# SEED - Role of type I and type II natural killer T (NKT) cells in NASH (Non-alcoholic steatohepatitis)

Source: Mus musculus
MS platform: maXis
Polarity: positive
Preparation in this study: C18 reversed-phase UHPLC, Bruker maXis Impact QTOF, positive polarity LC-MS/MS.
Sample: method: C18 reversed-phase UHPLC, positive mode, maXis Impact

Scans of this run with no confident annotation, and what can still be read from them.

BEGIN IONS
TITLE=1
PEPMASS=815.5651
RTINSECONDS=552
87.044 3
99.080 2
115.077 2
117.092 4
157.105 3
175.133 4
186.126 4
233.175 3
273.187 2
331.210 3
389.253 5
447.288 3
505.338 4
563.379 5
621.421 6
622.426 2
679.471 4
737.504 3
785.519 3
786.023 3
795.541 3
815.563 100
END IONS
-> Small ions: 115.077 C6H11O2+, 87.044 C4H7O2+.

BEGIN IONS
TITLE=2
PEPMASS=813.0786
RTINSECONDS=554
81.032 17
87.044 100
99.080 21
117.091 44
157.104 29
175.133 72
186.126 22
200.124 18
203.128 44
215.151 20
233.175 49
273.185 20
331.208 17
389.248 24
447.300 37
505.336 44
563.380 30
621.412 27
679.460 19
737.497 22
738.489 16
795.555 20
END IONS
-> Small ions: 87.044 C4H7O2+.

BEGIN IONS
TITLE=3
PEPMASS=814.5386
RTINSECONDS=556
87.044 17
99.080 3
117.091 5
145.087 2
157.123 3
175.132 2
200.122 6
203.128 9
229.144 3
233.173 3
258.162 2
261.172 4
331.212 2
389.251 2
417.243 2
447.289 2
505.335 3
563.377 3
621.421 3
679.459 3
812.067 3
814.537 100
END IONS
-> Small ions: 87.044 C4H7O2+.

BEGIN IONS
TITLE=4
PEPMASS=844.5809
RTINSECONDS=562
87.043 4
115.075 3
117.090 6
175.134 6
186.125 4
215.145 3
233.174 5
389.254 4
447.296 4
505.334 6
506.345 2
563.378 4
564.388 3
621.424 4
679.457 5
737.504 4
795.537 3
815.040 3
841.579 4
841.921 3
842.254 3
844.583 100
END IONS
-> Small ions: 87.043 C4H7O2+.

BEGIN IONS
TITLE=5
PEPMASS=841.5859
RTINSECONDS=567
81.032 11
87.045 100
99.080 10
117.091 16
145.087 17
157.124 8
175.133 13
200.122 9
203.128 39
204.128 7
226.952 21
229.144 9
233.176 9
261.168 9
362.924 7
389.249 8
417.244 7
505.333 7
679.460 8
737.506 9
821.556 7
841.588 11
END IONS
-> Small ions: 157.124 C9H17O2+, 87.045 C4H7O2+.

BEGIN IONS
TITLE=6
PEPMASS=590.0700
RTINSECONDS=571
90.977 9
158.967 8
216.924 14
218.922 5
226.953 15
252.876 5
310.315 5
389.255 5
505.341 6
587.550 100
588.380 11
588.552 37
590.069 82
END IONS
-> Reads as inorganic or metal-containing ion.

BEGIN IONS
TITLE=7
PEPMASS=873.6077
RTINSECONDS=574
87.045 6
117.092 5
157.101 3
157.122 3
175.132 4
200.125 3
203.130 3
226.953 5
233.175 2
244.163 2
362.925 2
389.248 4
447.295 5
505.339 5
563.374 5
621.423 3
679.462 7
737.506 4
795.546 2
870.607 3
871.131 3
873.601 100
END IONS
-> Small ions: 157.101 C12H13+, 87.045 C4H7O2+.

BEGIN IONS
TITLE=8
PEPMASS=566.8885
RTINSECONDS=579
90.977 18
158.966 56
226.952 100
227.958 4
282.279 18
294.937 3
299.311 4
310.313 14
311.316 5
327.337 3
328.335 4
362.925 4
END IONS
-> Reads as salt cluster ion (C8O8F12Na5+).

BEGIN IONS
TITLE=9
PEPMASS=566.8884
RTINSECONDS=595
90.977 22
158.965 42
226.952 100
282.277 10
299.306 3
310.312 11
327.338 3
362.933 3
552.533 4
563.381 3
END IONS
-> Reads as inorganic or metal-containing ion.

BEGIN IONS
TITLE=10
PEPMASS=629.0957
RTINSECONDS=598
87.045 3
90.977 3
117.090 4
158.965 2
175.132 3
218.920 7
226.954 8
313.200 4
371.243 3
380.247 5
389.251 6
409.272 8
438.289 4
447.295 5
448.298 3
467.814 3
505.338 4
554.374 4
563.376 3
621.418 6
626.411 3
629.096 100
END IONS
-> Small ions: 87.045 C4H7O2+.

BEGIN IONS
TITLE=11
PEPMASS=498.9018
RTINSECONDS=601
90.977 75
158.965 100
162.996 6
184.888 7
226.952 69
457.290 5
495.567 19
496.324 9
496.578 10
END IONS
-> Reads as salt cluster ion (C7H3O10F6Na6+).

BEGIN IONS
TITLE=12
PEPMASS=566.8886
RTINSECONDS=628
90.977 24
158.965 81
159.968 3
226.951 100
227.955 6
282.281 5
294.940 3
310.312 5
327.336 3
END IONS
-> Reads as inorganic or metal-containing ion.

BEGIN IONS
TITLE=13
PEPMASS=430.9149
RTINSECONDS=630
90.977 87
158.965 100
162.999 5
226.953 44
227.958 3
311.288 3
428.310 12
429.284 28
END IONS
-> Reads as salt cluster ion (C6H6O12Na7+).

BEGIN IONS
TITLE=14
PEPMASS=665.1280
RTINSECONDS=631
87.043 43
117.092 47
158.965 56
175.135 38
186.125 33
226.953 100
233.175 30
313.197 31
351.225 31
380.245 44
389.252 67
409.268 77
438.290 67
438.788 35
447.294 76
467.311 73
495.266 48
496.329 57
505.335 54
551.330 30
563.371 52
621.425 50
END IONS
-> Small ions: 117.092 C6H13O2+.

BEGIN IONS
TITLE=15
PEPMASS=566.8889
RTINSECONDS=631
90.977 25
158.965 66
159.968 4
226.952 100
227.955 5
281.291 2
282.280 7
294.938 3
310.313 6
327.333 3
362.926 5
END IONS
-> Reads as inorganic or metal-containing ion.

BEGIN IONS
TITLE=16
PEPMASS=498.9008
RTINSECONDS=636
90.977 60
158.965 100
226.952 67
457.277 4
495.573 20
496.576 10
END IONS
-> Reads as salt cluster ion (C7H3O10F6Na6+).

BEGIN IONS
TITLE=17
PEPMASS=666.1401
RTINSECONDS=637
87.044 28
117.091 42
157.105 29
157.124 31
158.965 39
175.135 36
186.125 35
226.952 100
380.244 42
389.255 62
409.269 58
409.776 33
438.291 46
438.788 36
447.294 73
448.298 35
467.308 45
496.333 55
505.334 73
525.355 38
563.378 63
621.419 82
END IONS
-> Small ions: 157.124 C9H17O2+, 87.044 C4H7O2+.

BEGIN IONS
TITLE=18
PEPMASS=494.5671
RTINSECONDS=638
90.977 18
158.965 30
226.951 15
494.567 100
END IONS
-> Best ion formula, uncertain: C34H72N+. This scan alone may not settle the call.

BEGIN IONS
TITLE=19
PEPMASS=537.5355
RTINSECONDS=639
281.296 11 C18H37N2+
282.280 100 C18H36NO+
283.284 24
284.287 3
299.307 24 C18H39N2O+
300.310 5
537.531 3
END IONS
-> Tentatively N-[2-(hexadecanoylamino)ethyl]hexadecanamide, CCCCCCCCCCCCCCCC(=O)NCCNC(=O)CCCCCCCCCCCCCCC or a related isomer (C34H68N2O2, [M+H]+).
Ranked candidates for C34H68N2O2 [M+H]+: N-[2-(hexadecanoylamino)ethyl]hexadecanamide, CCCCCCCCCCCCCCCC(=O)NCCNC(=O)CCCCCCCCCCCCCCC: 0.68; none of these: 0.32

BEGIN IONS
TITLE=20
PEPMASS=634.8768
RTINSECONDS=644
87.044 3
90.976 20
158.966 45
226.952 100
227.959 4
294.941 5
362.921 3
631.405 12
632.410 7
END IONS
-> Reads as inorganic or metal-containing ion.

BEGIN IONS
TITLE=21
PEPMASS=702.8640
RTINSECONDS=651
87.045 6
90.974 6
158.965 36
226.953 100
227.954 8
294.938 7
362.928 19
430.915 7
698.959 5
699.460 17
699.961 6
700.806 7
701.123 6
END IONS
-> Reads as salt cluster ion (C7H14O21P2Na9+).

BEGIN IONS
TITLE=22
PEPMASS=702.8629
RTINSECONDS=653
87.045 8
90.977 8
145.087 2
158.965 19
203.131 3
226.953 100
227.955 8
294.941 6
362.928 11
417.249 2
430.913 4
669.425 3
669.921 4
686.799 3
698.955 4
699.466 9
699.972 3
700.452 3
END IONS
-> Reads as salt cluster ion (C7H14O21P2Na9+).
